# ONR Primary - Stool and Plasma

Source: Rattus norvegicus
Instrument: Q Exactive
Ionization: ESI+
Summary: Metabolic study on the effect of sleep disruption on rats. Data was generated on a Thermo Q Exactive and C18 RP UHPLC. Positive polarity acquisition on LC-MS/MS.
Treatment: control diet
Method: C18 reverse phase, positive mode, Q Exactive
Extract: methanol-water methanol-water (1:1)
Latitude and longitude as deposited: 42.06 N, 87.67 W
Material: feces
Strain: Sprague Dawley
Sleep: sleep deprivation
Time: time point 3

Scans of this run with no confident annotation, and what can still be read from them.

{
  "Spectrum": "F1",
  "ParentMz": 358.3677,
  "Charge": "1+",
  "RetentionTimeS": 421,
  "peakList": {"358.368": [100, "precursor"],"220.758": 6,"106.086": [7, "C4H12NO2+"],"88.076": [13, "C4H10NO+"],"61.094": 6}
}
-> The ion is C22H48NO2+.
Ranked candidates: behenic-acid, CCCCCCCCCCCCCCCCCCCCCC(=O)O as [M+NH4]+, p=30%; 2-(2-octadecoxyethoxy)ethanamine, CCCCCCCCCCCCCCCCCCOCCOCCN as [M+H]+, p=5%; 2-[2-hydroxyethyl(octadecan-2-yl)amino]ethanol, CCCCCCCCCCCCCCCCC(C)N(CCO)CCO as [M+H]+, p=5%; none of these, p=60%

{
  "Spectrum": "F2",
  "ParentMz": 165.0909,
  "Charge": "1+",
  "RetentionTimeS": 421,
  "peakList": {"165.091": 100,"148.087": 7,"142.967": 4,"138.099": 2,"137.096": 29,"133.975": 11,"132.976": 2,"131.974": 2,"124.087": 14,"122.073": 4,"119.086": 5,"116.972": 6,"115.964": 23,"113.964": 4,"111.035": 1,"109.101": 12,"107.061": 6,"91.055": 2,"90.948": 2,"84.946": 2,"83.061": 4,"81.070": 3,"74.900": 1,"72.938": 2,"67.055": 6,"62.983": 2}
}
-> Ion formula probably C10H13O2+.

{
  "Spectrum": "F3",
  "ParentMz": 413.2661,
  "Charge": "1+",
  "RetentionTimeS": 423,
  "peakList": {"413.265": [100, "precursor"],"386.187": 9,"340.103": 8,"312.822": 6,"312.240": 6,"303.232": [8, "C20H31O2+ (loss of C4H7NaO2)"],"296.215": 7,"277.219": 9,"276.281": 6,"215.179": [9, "C16H23+ (loss of C8H15NaO4)"],"149.132": [14, "C11H17+"],"147.117": [7, "C11H15+"],"145.102": [7, "C11H13+"],"135.117": [13, "C10H15+"],"130.026": 8,"112.144": 7,"109.101": [14, "C8H13+"],"95.122": 6,"95.086": [13, "C7H11+"],"83.086": [9, "C6H11+"],"81.070": [10, "C6H9+"]}
}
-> Ion formula probably C24H38NaO4+.

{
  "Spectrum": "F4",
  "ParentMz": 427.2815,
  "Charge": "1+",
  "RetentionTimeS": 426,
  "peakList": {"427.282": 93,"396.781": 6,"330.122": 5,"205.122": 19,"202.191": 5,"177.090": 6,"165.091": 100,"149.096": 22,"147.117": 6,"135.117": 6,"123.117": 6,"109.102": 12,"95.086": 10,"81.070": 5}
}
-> Low-mass fragments fit 149.096 C10H13O+, 147.117 C11H15+, 135.117 C10H15+, 123.117 C9H15+, 109.102 C8H13+, 95.086 C7H11+, 81.070 C6H9+. Candidate ion formulas, none certain: C25H40NaO4+, score 0.18.

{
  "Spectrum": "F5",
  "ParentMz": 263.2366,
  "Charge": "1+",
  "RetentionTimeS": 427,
  "peakList": {"263.237": [100, "precursor"],"246.229": 6,"245.226": [57, "C18H29+ (loss of H2O)"],"175.148": [10, "C13H19+ (loss of C5H12O)"],"165.164": [5, "C12H21+ (loss of C6H10O)"],"163.148": [7, "C12H19+ (loss of C6H12O)"],"161.132": [19, "C12H17+ (loss of C6H14O)"],"149.133": [11, "C11H17+ (loss of C7H14O)"],"149.096": [6, "C10H13O+ (loss of C8H18)"],"147.117": [19, "C11H15+ (loss of C7H16O)"],"141.127": [12, "C9H17O+ (loss of C9H14)"],"137.133": [7, "C10H17+ (loss of C8H14O)"],"135.117": [16, "C10H15+ (loss of C8H16O)"],"133.101": [26, "C10H13+ (loss of C8H18O)"],"127.112": [7, "C8H15O+ (loss of C10H16)"],"123.117": [28, "C9H15+ (loss of C9H16O)"],"121.101": [18, "C9H13+ (loss of C9H18O)"],"119.086": [14, "C9H11+ (loss of C9H20O)"],"111.117": [6, "C8H15+ (loss of C10H16O)"],"110.105": 5,"109.102": [31, "C8H13+ (loss of C10H18O)"],"107.086": [17, "C8H11+ (loss of C10H20O)"],"105.070": [12, "C8H9+ (loss of C10H22O)"],"97.101": [6, "C7H13+ (loss of C11H18O)"],"97.065": [5, "C6H9O+ (loss of C12H22)"],"95.086": [55, "C7H11+ (loss of C11H20O)"],"93.070": [25, "C7H9+ (loss of C11H22O)"],"91.055": [9, "C7H7+ (loss of C11H24O)"],"83.086": [10, "C6H11+ (loss of C12H20O)"],"81.070": [52, "C6H9+ (loss of C12H22O)"],"79.055": [14, "C6H7+ (loss of C12H24O)"],"71.086": [16, "C5H11+ (loss of C13H20O)"],"69.070": [11, "C5H9+ (loss of C13H22O)"],"67.055": [31, "C5H7+ (loss of C13H24O)"],"57.071": [24, "C4H9+"],"55.055": [5, "C4H7+"]}
}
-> The ion is C18H31O+. Class: Fatty Acyls.

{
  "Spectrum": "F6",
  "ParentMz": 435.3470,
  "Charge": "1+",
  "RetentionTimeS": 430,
  "peakList": {"409.691": 6,"212.861": 7,"191.107": [21, "C12H15O2+"],"177.090": [34, "C11H13O2+"],"163.075": [8, "C10H11O2+"],"137.060": [100, "C8H9O2+"],"95.086": [7, "C7H11+"],"81.071": [5, "C6H9+"]}
}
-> Ion C27H47O4+, likely [M+H]+ of C27H46O4; structure open.
Ranked candidates for C27H46O4 [M+H]+: [16]-Gingerol, CCCCCCCCCCCCCCCC(O)CC(=O)CCc1ccc(O)c(OC)c1, p=35%; Cc1cc(O)cc2c1OC(C)(CCCC(C)CCCC(C)CCCC(CO)CO)CC2, p=5%; none of these, p=60%

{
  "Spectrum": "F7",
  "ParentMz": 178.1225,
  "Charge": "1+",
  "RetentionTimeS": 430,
  "peakList": {"178.122": [100, "precursor"],"172.953": 7,"155.975": 19,"146.962": 9,"132.959": 7,"128.951": 6,"121.101": [8, "C9H13+ (loss of C2H3NO)"],"119.049": [51, "C8H7O+ (loss of C3H9N)"],"113.964": 8,"95.086": [7, "C7H11+ (loss of C4H5NO)"],"91.055": [13, "C7H7+ (loss of C4H9NO)"],"88.022": 8,"84.933": 5,"58.066": [25, "C3H8N+ (loss of C8H8O)"],"56.966": 4,"55.935": 5}
}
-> The ion is C11H16NO+. This scan alone may not settle the call.
Ranked candidates for C11H16NO [M]+: (2-formylphenyl)methyl-trimethylazanium, C[N+](C)(C)Cc1ccccc1C=O, p=25%; trimethyl(phenacyl)azanium, C[N+](C)(C)CC(=O)c1ccccc1, p=15%; (3-formylphenyl)methyl-trimethylazanium, C[N+](C)(C)Cc1cccc(C=O)c1, p=9%; (4-formylphenyl)methyl-trimethylazanium, C[N+](C)(C)Cc1ccc(C=O)cc1, p=6%; none of these, p=45%

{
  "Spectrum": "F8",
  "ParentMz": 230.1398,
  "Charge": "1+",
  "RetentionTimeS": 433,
  "peakList": {"230.140": [100, "precursor"],"148.087": [16, "C8H10N3+ (loss of C4H6N2)"],"77.926": 4,"50.943": 4}
}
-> Ion C12H16N5+, likely [M+H]+ of C12H15N5; structure open.
